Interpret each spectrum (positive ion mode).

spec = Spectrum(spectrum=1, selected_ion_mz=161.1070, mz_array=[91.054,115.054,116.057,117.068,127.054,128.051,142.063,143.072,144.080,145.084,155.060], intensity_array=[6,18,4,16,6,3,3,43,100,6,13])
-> Likely Tryptamine, NCCc1c[nH]c2ccccc12 (C10H12N2, [M+H]+). Likely class: Indoles and derivatives. Observed at 2.1 min.
Chance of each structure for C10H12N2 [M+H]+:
  Tryptamine, NCCc1c[nH]c2ccccc12 (83%)
  something else (17%)
Fragment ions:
  91.054: C7H7+
  115.054: C9H7+
  143.072: C10H9N+•
  144.080: C10H10N+

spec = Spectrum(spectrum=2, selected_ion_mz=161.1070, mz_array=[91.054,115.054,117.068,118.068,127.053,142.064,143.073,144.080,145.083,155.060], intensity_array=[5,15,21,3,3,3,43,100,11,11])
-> Likely Tryptamine, NCCc1c[nH]c2ccccc12 (C10H12N2, [M+H]+). Likely class: Indoles and derivatives. Observed at 2.2 min.
Chance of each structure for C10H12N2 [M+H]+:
  Tryptamine, NCCc1c[nH]c2ccccc12 (83%)
  something else (17%)
Fragment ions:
  91.054: C7H7+
  115.054: C9H7+
  143.073: C10H9N+•
  144.080: C10H10N+

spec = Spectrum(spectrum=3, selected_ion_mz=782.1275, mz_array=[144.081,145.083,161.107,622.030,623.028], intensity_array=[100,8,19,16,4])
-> Fragments with one fitting formula: 161.107 C10H13N2+, 144.081 C10H10N+. No confident formula. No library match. Observed at 2.3 min.

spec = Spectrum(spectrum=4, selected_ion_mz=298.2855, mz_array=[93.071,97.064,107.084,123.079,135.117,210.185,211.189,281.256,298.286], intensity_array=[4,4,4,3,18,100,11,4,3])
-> Ranked ion formulas (unconfirmed): C17H36N3O+, score 0.81. If right, neutral C17H35N3O, [M+H]+. Assuming C17H36N3O+: assigned ions: 210.185 C13H24NO+, 135.117 C10H15+. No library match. Observed at 5.1 min.

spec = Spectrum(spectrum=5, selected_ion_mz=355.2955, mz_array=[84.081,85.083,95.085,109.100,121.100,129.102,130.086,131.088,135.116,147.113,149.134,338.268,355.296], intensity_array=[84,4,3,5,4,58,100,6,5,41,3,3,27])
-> A weak lead: FA 14:1 amide of lysine, C20H38N2O3, [M+H]+. Observed at 5.7 min.
Fragment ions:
  84.081: C5H10N+
  109.100: C8H13+
  121.100: C9H13+
  129.102: C6H13N2O+
  130.086: C6H12NO2+
  135.116: C10H15+
  147.113: C6H15N2O2+
  355.296: C20H39N2O3+ precursor

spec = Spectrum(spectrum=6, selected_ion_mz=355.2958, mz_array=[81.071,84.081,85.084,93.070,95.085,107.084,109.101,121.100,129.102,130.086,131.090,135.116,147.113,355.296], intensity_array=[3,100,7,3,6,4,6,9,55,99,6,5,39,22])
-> A weak lead: FA 14:1 amide of lysine, C20H38N2O3, [M+H]+. Observed at 5.7 min.
Fragment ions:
  84.081: C5H10N+
  95.085: C7H11+
  109.101: C8H13+
  121.100: C9H13+
  129.102: C6H13N2O+
  130.086: C6H12NO2+
  135.116: C10H15+
  147.113: C6H15N2O2+
  355.296: C20H39N2O3+ precursor

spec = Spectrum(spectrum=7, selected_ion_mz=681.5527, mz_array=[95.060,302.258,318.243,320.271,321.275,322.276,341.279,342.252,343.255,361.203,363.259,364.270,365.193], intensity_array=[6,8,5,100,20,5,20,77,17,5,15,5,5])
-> C38H73N4O6+; most likely C19H36N2O3 as [2M+H]+. No structure assigned. Likely class: Carboxylic acids and derivatives. This ion alone may not settle the call. Observed at 5.8 min.
Fragment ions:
  95.060: C5H7N2+
  302.258: C19H32N3+
  318.243: C20H32NO2+
  320.271: C21H36O2+•
  341.279: C19H37N2O3+
  342.252: C21H32N3O+
  363.259: C16H35N4O5+

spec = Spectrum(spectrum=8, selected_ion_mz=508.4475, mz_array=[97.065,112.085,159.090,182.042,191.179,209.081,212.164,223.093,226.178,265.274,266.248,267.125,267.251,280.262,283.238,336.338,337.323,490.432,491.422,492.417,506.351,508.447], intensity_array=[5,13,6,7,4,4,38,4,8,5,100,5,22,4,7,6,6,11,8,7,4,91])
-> Ranked ion formulas (unconfirmed): C30H58N3O3+, score 0.73. If right, neutral C30H57N3O3, [M+H]+. Assuming C30H58N3O3+: main product ions: 283.238 C16H31N2O2+, 280.262 C18H34NO+, 266.248 C17H32NO+, 212.164 C12H22NO2+, 97.065 C6H9O+. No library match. Observed at 6.3 min.

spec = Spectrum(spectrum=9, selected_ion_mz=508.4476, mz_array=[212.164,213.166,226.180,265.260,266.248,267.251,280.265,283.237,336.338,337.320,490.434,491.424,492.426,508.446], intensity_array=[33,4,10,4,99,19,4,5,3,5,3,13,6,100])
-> C30H58N3O3+; most likely C30H57N3O3 as [M+H]+. No structure assigned. Observed at 6.3 min.
Fragment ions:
  212.164: C12H22NO2+
  226.180: C13H24NO2+
  266.248: C17H32NO+
  283.237: C16H31N2O2+
  337.320: C21H41N2O+
  508.446: C30H58N3O3+ precursor

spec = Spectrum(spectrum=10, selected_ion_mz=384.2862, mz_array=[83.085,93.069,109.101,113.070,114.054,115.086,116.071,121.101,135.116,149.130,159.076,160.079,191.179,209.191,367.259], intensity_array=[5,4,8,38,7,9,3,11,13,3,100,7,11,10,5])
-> A weak lead: FA 14:1 amide of citrulline, C20H37N3O4, [M+H]+. Observed at 6.3 min.
Fragment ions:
  83.085: C6H11+
  93.069: C7H9+
  109.101: C8H13+
  113.070: C5H9N2O+
  114.054: C5H8NO2+
  115.086: C5H11N2O+
  121.101: C9H13+
  135.116: C10H15+
  159.076: C6H11N2O3+
  191.179: C14H23+
  367.259: C20H35N2O4+

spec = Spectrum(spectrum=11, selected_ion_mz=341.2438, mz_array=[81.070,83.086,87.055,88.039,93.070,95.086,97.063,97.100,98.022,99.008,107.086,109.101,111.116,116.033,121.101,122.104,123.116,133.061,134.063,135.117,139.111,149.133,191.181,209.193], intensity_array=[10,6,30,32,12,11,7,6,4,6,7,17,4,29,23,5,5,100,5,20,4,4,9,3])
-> A weak lead: FA 14:1 amide of asparagine, C18H32N2O4, [M+H]+. Observed at 6.4 min.
Fragment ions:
  81.070: C6H9+
  83.086: C6H11+
  87.055: C3H7N2O+
  88.039: C3H6NO2+
  93.070: C7H9+
  95.086: C7H11+
  97.100: C7H13+
  99.008: C4H3O3+
  107.086: C8H11+
  109.101: C8H13+
  116.033: C4H6NO3+
  121.101: C9H13+
  123.116: C9H15+
  133.061: C4H9N2O3+
  135.117: C10H15+
  149.133: C11H17+

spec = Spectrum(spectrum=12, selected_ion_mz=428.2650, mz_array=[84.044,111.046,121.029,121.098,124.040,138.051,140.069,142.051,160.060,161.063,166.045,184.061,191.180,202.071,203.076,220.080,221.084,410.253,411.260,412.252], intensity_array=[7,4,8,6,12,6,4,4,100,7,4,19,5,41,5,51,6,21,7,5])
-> Precursor loses H2O to 410.253. Fragments with one fitting formula: 124.040 C6H6NO2+, 84.044 C4H6NO+. No confident formula. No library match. Observed at 6.6 min.

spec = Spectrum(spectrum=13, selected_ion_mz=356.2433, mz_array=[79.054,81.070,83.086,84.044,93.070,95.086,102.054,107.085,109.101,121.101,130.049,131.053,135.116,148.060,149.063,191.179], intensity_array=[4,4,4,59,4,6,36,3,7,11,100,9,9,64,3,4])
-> A weak lead: FA 14:1 amide of glutamic acid, C19H33NO5, [M+H]+. Observed at 6.7 min.
Fragment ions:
  83.086: C6H11+
  84.044: C4H6NO+
  95.086: C7H11+
  102.054: C4H8NO2+
  109.101: C8H13+
  121.101: C9H13+
  130.049: C5H8NO3+
  135.116: C10H15+
  148.060: C5H10NO4+

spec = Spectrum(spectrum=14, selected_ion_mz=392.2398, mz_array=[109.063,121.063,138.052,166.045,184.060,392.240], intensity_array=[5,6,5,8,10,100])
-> Tentative composition C20H35NNaO5+. This scan alone may not settle the call. Observed at 6.7 min.
Fragment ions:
  109.063: C5H10NaO+
  138.052: C5H9NNaO2+
  184.060: C8H10NO4+
  392.240: C20H35NNaO5+ precursor

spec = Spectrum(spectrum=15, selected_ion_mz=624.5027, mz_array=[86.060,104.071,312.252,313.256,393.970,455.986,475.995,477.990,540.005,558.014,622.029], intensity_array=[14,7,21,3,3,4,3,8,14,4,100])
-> Fragments with one fitting formula: 104.071 C4H10NO2+, 86.060 C4H8NO+. No confident formula. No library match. Observed at 7.1 min.

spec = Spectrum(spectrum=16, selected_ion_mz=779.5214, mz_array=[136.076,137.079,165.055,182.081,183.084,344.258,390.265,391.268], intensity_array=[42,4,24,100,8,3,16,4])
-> A weak lead: FA 14:1 amide of tyrosine, C23H35NO4, [2M+H]+. This ion alone may not settle the call. Observed at 7.1 min.
Fragment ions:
  136.076: C8H10NO+
  165.055: C9H9O3+
  182.081: C9H12NO3+
  390.265: C26H34N2O+•

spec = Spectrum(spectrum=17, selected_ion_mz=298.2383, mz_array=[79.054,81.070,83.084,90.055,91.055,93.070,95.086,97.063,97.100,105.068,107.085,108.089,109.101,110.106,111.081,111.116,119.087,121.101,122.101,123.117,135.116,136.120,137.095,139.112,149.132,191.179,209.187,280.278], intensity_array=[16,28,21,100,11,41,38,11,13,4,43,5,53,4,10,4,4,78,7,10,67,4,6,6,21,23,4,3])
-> Tentative composition C17H32NO3+. Observed at 7.1 min.
Fragment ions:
  79.054: C6H7+
  81.070: C6H9+
  83.084: C6H11+
  90.055: C3H8NO2+
  93.070: C7H9+
  95.086: C7H11+
  107.085: C8H11+
  109.101: C8H13+
  111.081: C7H11O+
  121.101: C9H13+
  123.117: C9H15+
  135.116: C10H15+
  137.095: C9H13O+
  139.112: C9H15O+
  149.132: C11H17+
  191.179: C14H23+

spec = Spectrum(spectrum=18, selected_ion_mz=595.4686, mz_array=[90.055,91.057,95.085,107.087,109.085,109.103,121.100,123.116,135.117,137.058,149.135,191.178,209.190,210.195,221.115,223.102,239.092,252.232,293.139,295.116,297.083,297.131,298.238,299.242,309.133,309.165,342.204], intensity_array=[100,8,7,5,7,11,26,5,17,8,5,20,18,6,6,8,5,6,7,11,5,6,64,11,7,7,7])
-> Tentative composition C34H63N2O6+. Likely class: Carboxylic acids and derivatives. Observed at 7.2 min.
Fragment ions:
  90.055: C3H8NO2+
  95.085: C7H11+
  121.100: C9H13+
  123.116: C9H15+
  135.117: C10H15+
  191.178: C14H23+
  209.190: C14H25O+
  252.232: C16H30NO+
  295.116: C15H19O6+
  297.131: C15H21O6+
  298.238: C17H32NO3+
  309.133: C16H21O6+

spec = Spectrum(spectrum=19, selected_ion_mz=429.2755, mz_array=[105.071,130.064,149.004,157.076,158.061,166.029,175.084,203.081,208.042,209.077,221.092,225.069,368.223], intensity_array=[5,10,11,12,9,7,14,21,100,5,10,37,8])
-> Fragments with one fitting formula: 157.076 C10H9N2+, 130.064 C9H8N+. No confident formula. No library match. Observed at 7.4 min.

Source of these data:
MS platform: maXis
Preparation in this study: Fatty acids chemically coupled to amines; crude mixtures analysed by LC-MS/MS on a Bruker maXis Q-ToF in positive mode, Kinetex polar C18 column, water/acetonitrile with 0.1% formic acid gradient.
Method: LC-MS/MS positive mode, maXis Q-ToF
Material: synthetic N-acyl amide mixture from C14:1 fatty acid
Run type: standard
Study: Synthetic mixtures of acyl amides
Repository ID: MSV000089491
